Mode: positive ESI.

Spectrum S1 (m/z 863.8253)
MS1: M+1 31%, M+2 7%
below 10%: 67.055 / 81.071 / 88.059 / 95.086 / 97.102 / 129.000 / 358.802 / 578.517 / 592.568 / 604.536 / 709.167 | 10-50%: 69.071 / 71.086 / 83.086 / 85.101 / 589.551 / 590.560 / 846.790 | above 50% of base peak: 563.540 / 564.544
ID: Ion formula C55H108NO5+; adduct and structure open. The selected precursor is its M+1 isotope peak. tR 18.8 min.

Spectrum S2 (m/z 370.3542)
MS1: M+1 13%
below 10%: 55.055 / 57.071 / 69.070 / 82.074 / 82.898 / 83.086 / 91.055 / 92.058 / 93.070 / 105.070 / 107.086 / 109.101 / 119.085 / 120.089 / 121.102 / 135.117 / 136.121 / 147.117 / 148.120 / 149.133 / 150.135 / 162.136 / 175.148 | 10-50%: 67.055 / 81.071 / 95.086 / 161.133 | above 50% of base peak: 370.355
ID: Ion formula C27H45+; adduct and structure open. The selected precursor is its M+1 isotope peak. tR 18.7 min.

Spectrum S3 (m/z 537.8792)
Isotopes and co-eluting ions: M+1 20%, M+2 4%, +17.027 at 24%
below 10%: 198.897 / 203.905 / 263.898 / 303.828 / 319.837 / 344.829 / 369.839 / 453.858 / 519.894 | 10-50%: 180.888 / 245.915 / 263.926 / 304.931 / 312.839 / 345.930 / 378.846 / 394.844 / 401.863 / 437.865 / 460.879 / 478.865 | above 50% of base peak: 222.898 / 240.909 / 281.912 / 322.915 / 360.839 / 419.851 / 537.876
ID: Likely inorganic or metal-containing ion. tR 20.0 min.

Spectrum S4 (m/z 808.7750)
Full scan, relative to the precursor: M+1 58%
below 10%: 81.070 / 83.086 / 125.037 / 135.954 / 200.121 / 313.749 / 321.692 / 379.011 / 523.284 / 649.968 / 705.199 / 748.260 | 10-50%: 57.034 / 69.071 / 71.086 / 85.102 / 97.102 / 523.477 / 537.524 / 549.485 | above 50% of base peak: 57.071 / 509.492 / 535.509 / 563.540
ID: Ion formula C51H102NO5+; adduct and structure open. tR 18.5 min.

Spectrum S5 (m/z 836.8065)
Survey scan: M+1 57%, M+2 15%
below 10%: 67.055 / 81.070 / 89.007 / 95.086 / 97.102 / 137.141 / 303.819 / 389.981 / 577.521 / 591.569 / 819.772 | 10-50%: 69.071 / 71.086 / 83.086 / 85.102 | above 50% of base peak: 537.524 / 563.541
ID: Ion formula C53H106NO5+; adduct and structure open. tR 18.8 min.

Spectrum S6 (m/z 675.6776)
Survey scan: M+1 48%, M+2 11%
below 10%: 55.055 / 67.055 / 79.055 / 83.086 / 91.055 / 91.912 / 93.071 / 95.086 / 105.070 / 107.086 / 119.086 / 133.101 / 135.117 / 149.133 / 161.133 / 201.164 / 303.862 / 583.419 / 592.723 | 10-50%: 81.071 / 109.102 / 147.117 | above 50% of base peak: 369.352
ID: Fragments with one fitting formula: 119.086 C9H11+, 109.102 C8H13+, 105.070 C8H9+, 95.086 C7H11+, 93.071 C7H9+, 81.071 C6H9+. tR 18.7 min.

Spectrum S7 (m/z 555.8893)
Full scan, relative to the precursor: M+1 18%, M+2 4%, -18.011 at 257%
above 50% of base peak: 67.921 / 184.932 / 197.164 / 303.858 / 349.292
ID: Likely inorganic or metal-containing ion. tR 19.9 min.

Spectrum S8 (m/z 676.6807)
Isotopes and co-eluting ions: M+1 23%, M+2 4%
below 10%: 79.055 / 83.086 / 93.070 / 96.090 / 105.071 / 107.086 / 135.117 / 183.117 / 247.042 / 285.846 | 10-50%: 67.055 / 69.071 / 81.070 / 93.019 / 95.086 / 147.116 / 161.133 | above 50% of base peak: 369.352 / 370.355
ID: Fragments with one fitting formula: 161.133 C12H17+, 135.117 C10H15+, 107.086 C8H11+, 105.071 C8H9+, 95.086 C7H11+, 93.070 C7H9+, 83.086 C6H11+, 81.070 C6H9+, 79.055 C6H7+, 67.055 C5H7+. tR 18.7 min.

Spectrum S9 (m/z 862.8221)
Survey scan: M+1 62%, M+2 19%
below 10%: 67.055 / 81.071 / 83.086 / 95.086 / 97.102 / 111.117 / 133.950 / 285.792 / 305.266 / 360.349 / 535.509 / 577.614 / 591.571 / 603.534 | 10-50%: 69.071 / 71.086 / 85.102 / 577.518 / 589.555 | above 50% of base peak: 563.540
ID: Ion formula C55H108NO5+; adduct and structure open. A better scan would help confirm this. tR 18.8 min.

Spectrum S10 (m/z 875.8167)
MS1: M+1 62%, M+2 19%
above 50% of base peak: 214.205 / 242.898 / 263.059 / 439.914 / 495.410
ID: Ion formula C55H107N2O5+; adduct and structure open. This ion alone may not settle the call. Much of the strong signal is not assigned to this ion. tR 18.5 min.

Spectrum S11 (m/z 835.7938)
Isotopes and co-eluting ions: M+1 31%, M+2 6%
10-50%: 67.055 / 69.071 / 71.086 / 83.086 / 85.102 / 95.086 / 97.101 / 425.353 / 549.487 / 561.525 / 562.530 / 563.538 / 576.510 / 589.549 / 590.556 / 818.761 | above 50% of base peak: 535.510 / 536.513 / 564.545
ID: Ion formula C53H104NO5+; adduct and structure open. The selected precursor is its M+1 isotope peak. tR 18.5 min.

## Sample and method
Species: Mus musculus
Mass spectrometer: Thermo Q Exactive HF hybrid Orbitrap
Preparation in this study: Lipid extraction (Vorkas method), resolubilised in isopropanol:acetonitrile:water; UPLC on CSH-C18, polarity-switching data-dependent MS/MS on Q Exactive HF, LipidBlast identification.
Material: Cultured cells
Treatment: DON (6-diazo-5-oxo-L-norleucine)
Run details: chromatography: HILIC; WatersTM CSH-C18 (2.1 x100 mm, 1.7 μm)
Project: Targeting Pancreatic Cancer Metabolic Dependencies through Glutamine Antagonism (Lipidomics mus musculus)
